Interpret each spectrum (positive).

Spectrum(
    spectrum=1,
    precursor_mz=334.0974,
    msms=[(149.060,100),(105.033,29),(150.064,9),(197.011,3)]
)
No confident match or formula. Retention time: 0.1 min.

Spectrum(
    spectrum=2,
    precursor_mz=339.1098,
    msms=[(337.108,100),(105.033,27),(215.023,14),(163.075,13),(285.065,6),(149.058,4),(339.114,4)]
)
Tentatively Diethylene glycol dibenzoate, O=C(OCCOCCOC(=O)c1ccccc1)c1ccccc1 (C18H18O5, [M+Na]+). The selected precursor is its M+2 isotope peak. Retention time: 0.2 min.

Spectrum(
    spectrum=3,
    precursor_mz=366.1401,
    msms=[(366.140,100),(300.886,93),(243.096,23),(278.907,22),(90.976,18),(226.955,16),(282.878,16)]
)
Composition C14H24NO10+; not identified further. A better scan would help confirm this. Retention time: 0.2 min.

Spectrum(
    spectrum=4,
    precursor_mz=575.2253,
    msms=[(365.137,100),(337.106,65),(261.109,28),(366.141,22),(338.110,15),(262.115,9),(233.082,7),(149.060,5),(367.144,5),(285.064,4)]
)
Likely formula C31H36O9 ([M+Na]+, ion C31H36NaO9+). Retention time: 0.5 min.
Peak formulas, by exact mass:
  m/z 149.060 C9H9O2+
  m/z 233.082 C13H13O4+
  m/z 261.109 C13H18NaO4+
  m/z 285.064 C12H13O8+

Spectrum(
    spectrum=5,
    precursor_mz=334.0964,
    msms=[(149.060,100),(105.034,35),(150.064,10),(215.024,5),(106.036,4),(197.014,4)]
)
Unassigned. Retention time: 0.6 min.

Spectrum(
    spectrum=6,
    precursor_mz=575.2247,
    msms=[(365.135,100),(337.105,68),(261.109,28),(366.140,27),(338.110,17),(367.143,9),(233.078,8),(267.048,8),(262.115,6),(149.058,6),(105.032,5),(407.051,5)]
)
Likely formula C31H36O9 ([M+Na]+, ion C31H36NaO9+). Retention time: 0.8 min.
Peak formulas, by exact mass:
  m/z 233.078 C11H14NaO4+
  m/z 261.109 C13H18NaO4+

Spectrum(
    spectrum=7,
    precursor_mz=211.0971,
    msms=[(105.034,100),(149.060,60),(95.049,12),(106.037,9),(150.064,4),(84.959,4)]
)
[M+H]+ of C11H14O4, probably 2-(2-Hydroxyethoxy)ethyl benzoate, O=C(OCCOCCO)c1ccccc1. Retention time: 1.1 min.
Peak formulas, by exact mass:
  m/z 95.049 C6H7O+
  m/z 105.034 C7H5O+ benzoyl
  m/z 149.060 C9H9O2+ (piece *CCOC(=O)c1ccccc1)
Ranked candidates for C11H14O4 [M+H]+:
  0.75 2-(2-Hydroxyethoxy)ethyl benzoate, O=C(OCCOCCO)c1ccccc1
  0.25 other

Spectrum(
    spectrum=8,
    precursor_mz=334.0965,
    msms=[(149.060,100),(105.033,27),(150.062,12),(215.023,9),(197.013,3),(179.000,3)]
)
Unknown. Retention time: 1.2 min.

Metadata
Instrument: maXis
Preparation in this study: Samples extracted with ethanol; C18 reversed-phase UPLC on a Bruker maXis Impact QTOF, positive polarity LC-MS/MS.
Sample: run type: standard; method: C18 RP-UPLC maXis Impact positive mode; material: standard mix
Repository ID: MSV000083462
